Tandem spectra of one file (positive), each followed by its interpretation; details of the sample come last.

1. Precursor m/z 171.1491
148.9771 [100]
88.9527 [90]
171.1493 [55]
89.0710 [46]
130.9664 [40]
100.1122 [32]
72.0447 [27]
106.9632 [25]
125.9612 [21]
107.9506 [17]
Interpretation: Likely formula C9H18N2O ([M+H]+, ion C9H19N2O+). Much of the strong signal is not assigned to this ion. Elutes at 334 s.

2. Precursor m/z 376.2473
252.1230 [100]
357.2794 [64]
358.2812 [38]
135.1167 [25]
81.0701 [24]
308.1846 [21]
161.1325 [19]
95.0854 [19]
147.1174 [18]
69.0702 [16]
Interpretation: Composition C22H34NO4+; not identified further. This scan alone may not settle the call. Estimated probability 0.95. Elutes at 340 s.
Assigned peaks: m/z 308.1846 C17H26NO4+ (loss of C5H8); m/z 252.1230 C13H18NO4+; m/z 161.1325 C12H17+; m/z 147.1174 C11H15+; m/z 135.1167 C10H15+; m/z 95.0854 C7H11+; m/z 81.0701 C6H9+; m/z 69.0702 C5H9+

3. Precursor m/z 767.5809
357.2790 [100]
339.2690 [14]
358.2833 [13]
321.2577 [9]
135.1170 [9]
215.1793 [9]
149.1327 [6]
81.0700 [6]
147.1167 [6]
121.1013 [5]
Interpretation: Tentatively CC(CCC(=O)OC1CCC2(C)C(CCC3C2CC(O)C2(C)C(C(C)CCC(=O)O)CCC32)C1)C1CCC2C3CCC4CC(O)CCC4(C)C3CC(O)C12C or a related isomer (C48H78O7, [M+H]+). Likely class: Steroids and steroid derivatives. Estimated probability 0.51. Elutes at 346 s.
Assigned peaks: m/z 357.2790 C24H37O2+; m/z 339.2690 C24H35O+; m/z 321.2577 C24H33+; m/z 215.1793 C16H23+; m/z 149.1327 C11H17+; m/z 147.1167 C11H15+; m/z 135.1170 C10H15+; m/z 121.1013 C9H13+; m/z 81.0700 C6H9+

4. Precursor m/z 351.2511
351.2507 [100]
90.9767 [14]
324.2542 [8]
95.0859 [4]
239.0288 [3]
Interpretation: Best ion formula, uncertain: C19H36NaO4+. This ion alone may not settle the call. Elutes at 337 s.

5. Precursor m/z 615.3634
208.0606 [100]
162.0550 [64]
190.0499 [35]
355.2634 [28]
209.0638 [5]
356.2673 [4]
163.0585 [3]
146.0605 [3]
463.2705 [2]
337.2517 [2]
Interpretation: Best ion formula, uncertain: C34H51N2O8+. Likely class: Steroids and steroid derivatives. Estimated probability 0.65. Elutes at 335 s.
Assigned peaks: m/z 355.2634 C24H35O2+; m/z 208.0606 C10H10NO4+; m/z 190.0499 C10H8NO3+; m/z 162.0550 C9H8NO2+

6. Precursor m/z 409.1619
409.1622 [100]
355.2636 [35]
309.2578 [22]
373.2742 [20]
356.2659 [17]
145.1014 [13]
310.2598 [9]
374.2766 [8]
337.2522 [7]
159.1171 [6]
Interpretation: Composition C22H26NaO6+; not identified further. This ion alone may not settle the call. Elutes at 335 s.

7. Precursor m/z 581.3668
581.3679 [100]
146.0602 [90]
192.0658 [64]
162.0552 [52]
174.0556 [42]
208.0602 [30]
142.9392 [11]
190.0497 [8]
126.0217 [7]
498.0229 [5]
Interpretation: Composition C30H54NaO9+; not identified further. This ion alone may not settle the call. Much of the strong signal is not assigned to this ion. Elutes at 338 s.

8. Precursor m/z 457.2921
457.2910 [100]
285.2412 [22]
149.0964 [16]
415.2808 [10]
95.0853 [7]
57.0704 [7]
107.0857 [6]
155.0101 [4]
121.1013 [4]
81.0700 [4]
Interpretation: Likely formula C26H42O5 ([M+Na]+, ion C26H42NaO5+). Estimated probability 0.75. Elutes at 351 s.
Assigned peaks: m/z 457.2910 C26H42NaO5+ (precursor); m/z 415.2808 C24H40NaO4+ (loss of C2H2O); m/z 285.2412 C17H33O3+; m/z 149.0964 C10H13O+; m/z 121.1013 C9H13+; m/z 107.0857 C8H11+; m/z 95.0853 C7H11+; m/z 81.0700 C6H9+; m/z 57.0704 C4H9+

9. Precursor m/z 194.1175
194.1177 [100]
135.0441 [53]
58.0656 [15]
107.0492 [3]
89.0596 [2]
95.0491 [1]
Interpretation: [M]+ of C11H16NO2; best candidate, uncertain: (4-carboxyphenyl)methyl-trimethylazanium, C[N+](C)(C)Cc1ccc(C(=O)O)cc1. Estimated probability 0.58. Elutes at 339 s.
Assigned peaks: m/z 194.1177 C11H16NO2+ (precursor); m/z 135.0441 C8H7O2+ (loss of C3H9N); m/z 107.0492 C7H7O+ (loss of C4H9NO); m/z 58.0656 C3H8N+
Possible structures for C11H16NO2 [M]+ (probability): (4-carboxyphenyl)methyl-trimethylazanium, C[N+](C)(C)Cc1ccc(C(=O)O)cc1, p=0.58; (3-carboxyphenyl)methyl-trimethylazanium, C[N+](C)(C)Cc1cccc(C(=O)O)c1, p=0.06; not listed, p=0.36

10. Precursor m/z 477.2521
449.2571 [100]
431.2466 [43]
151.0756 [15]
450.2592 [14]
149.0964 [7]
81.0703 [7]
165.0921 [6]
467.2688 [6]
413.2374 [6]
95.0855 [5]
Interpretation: Neutral losses: CO to 449.2571, CH2O2 to 431.2466. By mass alone: 149.0964 C10H13O+, 95.0855 C7H11+, 81.0703 C6H9+. No formula scored well. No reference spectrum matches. Elutes at 339 s.

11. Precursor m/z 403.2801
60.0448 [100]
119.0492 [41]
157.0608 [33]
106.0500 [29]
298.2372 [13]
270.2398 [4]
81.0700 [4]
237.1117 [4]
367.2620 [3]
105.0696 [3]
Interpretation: Likely formula C20H38N2O6 ([M+H]+, ion C20H39N2O6+). Likely class: Carboxylic acids and derivatives. Estimated probability 0.89. Elutes at 348 s.
Assigned peaks: m/z 298.2372 C17H32NO3+; m/z 157.0608 C6H9N2O3+; m/z 119.0492 C8H7O+; m/z 106.0500 C3H8NO3+; m/z 81.0700 C6H9+; m/z 60.0448 C2H6NO+
Possible structures for C20H38N2O6 [M+H]+ (probability): CCCCCCCCCCCCCC(=O)NC(CO)C(=O)NC(CO)C(=O)O (in silico), p=0.15; CC(C)CCCCCCCCCCC(=O)NC(CO)C(=O)NC(CO)C(=O)O (in silico), p=0.03; not listed, p=0.82

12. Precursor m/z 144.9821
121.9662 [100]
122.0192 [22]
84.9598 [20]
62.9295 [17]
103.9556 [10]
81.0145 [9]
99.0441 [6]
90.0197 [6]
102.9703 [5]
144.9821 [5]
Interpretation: Reads as inorganic or metal-containing ion. Estimated probability 0.80. Elutes at 340 s.

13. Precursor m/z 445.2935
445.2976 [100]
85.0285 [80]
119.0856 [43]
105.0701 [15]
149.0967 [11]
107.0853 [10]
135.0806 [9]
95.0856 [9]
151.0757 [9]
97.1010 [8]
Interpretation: Best ion formula, uncertain: C27H41O5+. This ion alone may not settle the call. Estimated probability 0.52. Elutes at 337 s.
Assigned peaks: m/z 445.2976 C27H41O5+ (precursor); m/z 151.0757 C9H11O2+; m/z 149.0967 C10H13O+; m/z 135.0806 C9H11O+; m/z 119.0856 C9H11+; m/z 107.0853 C8H11+; m/z 105.0701 C8H9+; m/z 97.1010 C7H13+; m/z 95.0856 C7H11+; m/z 85.0285 C4H5O2+

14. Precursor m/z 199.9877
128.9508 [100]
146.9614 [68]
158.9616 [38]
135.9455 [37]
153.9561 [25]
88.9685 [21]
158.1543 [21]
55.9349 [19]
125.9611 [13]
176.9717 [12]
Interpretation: Reads as inorganic or metal-containing ion. Estimated probability 0.80. Elutes at 354 s.

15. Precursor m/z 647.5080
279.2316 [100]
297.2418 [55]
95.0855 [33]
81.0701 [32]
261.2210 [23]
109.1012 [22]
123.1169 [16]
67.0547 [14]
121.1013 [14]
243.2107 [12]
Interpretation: Best ion formula, uncertain: C36H71O9+. This ion alone may not settle the call. Estimated probability 0.83. Elutes at 343 s.
Assigned peaks: m/z 297.2418 C18H33O3+; m/z 279.2316 C18H31O2+; m/z 261.2210 C18H29O+; m/z 243.2107 C18H27+; m/z 123.1169 C9H15+; m/z 121.1013 C9H13+; m/z 109.1012 C8H13+; m/z 95.0855 C7H11+; m/z 81.0701 C6H9+; m/z 67.0547 C5H7+

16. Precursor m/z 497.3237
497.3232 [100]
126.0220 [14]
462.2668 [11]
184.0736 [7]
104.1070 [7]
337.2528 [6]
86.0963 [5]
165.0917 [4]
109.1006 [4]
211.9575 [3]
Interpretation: By mass alone: 165.0917 C10H13O2+, 109.1006 C8H13+, 104.1070 C5H14NO+, 86.0963 C5H12N+. Often a marker: 104.1070 (choline); isomers are possible. No formula scored well. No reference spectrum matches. Elutes at 348 s.

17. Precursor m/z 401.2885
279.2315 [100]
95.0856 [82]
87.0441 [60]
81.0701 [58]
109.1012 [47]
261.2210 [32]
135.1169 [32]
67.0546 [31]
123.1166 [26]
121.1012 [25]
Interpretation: Best ion formula, uncertain: C22H41O6+. Estimated probability 0.69. Elutes at 342 s.
Assigned peaks: m/z 279.2315 C18H31O2+; m/z 135.1169 C10H15+; m/z 123.1166 C9H15+; m/z 121.1012 C9H13+; m/z 109.1012 C8H13+; m/z 95.0856 C7H11+; m/z 87.0441 C4H7O2+; m/z 81.0701 C6H9+; m/z 67.0546 C5H7+

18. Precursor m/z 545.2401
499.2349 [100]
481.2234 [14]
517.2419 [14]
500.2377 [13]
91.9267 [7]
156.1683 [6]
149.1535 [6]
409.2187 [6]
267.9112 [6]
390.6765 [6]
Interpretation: Neutral losses: CH2O2 to 499.2349, CH2O2 + H2O to 481.2234. No formula scored well. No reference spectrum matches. Elutes at 349 s.

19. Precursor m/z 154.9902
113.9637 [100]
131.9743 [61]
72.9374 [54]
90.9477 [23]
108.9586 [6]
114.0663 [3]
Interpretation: Reads as inorganic or metal-containing ion. Estimated probability 0.80. Elutes at 354 s.

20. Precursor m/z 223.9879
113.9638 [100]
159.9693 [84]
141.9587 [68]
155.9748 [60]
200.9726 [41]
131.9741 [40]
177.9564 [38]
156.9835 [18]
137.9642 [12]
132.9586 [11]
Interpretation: Reads as inorganic or metal-containing ion. Estimated probability 0.80. Elutes at 338 s.

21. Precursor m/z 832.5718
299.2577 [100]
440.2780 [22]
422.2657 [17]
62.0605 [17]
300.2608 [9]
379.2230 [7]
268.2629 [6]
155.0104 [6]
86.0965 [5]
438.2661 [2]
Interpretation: By mass alone: 86.0965 C5H12N+, 62.0605 C2H8NO+. No formula scored well. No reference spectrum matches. Elutes at 347 s.

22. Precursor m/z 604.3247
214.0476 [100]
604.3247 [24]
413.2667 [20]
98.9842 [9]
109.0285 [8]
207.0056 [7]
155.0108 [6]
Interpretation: Likely formula C34H47NO7 ([M+Na]+, ion C34H47NNaO7+). This scan alone may not settle the call. Estimated probability 0.78. Elutes at 352 s.
Assigned peaks: m/z 604.3247 C34H47NNaO7+ (precursor); m/z 214.0476 C10H9NNaO3+; m/z 109.0285 C6H5O2+
Possible structures for C34H47NO7 [M+Na]+ (probability): CC(CCC(=O)O)C1CCC2C3C(O)CC4CC(OC(=O)CC5C(=O)Nc6ccccc65)CCC4(C)C3CC(O)C12C (in silico), p=0.14; not listed, p=0.86

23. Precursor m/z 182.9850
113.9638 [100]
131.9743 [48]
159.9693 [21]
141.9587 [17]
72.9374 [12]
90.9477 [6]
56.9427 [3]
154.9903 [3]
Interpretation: Reads as inorganic or metal-containing ion. Estimated probability 0.80. Elutes at 350 s.

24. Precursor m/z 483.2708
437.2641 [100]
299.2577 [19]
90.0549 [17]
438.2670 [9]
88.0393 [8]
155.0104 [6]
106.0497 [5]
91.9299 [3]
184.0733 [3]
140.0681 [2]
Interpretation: Best ion formula, uncertain: C22H44O9P+. This scan alone may not settle the call. Elutes at 347 s.

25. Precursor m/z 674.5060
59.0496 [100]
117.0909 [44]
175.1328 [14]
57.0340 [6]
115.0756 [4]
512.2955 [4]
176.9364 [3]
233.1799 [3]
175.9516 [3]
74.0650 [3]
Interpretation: Likely PPG (11), CC(O)COC(C)COC(C)COC(C)COC(C)COC(C)COC(C)COC(C)COC(C)COC(C)COC(C)CO (C33H68O12, [M+NH4]+). Likely class: Organooxygen compounds. Estimated probability 0.82. Elutes at 338 s.
Assigned peaks: m/z 175.1328 C9H19O3+; m/z 117.0909 C6H13O2+; m/z 115.0756 C6H11O2+; m/z 59.0496 C3H7O+; m/z 57.0340 C3H5O+
Possible structures for C33H68O12 [M+NH4]+ (probability): PPG (11), CC(O)COC(C)COC(C)COC(C)COC(C)COC(C)COC(C)COC(C)COC(C)COC(C)COC(C)CO, p=0.82; not listed, p=0.18

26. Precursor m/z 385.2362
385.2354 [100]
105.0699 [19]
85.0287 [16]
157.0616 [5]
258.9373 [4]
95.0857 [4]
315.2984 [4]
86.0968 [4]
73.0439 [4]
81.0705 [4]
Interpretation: By mass alone: 105.0699 C8H9+, 95.0857 C7H11+, 86.0968 C5H12N+, 85.0287 C4H5O2+, 81.0705 C6H9+. Often a marker: 86.0968 (leucine or isoleucine immonium); isomers are possible. No formula scored well. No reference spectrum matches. Elutes at 350 s.

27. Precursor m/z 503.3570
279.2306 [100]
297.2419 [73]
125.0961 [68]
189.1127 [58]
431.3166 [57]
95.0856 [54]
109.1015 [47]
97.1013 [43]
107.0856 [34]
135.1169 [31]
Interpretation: Likely formula C27H50O8 ([M+H]+, ion C27H51O8+). Estimated probability 0.72. Elutes at 343 s.
Assigned peaks: m/z 431.3166 C27H43O4+ (loss of H8O4); m/z 297.2419 C18H33O3+; m/z 279.2306 C18H31O2+; m/z 189.1127 C9H17O4+; m/z 135.1169 C10H15+; m/z 125.0961 C8H13O+; m/z 109.1015 C8H13+; m/z 107.0856 C8H11+; m/z 97.1013 C7H13+; m/z 95.0856 C7H11+

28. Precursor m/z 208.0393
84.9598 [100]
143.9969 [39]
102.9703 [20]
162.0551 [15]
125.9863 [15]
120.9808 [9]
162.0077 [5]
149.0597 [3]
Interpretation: Likely calcium adduct ion: CaC7H10N3O2+. Estimated probability 0.80. Elutes at 334 s.

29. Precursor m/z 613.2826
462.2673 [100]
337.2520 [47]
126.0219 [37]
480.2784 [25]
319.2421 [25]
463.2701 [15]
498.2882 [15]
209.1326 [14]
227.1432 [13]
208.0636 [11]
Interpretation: Composition C26H49N2O10S2+; not identified further. Likely class: Steroids and steroid derivatives. Estimated probability 0.99. Elutes at 347 s.
Assigned peaks: m/z 480.2784 C22H42NO10+; m/z 227.1432 C16H19O+; m/z 208.0636 C7H14NO4S+; m/z 126.0219 C2H8NO3S+

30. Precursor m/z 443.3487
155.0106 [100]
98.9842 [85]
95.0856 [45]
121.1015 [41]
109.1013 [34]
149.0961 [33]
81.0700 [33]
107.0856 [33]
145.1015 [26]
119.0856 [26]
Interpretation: Best ion formula, uncertain: C29H47O3+. Estimated probability 0.54. Elutes at 355 s.
Assigned peaks: m/z 149.0961 C10H13O+; m/z 145.1015 C11H13+; m/z 121.1015 C9H13+; m/z 119.0856 C9H11+; m/z 109.1013 C8H13+; m/z 107.0856 C8H11+; m/z 95.0856 C7H11+; m/z 81.0700 C6H9+
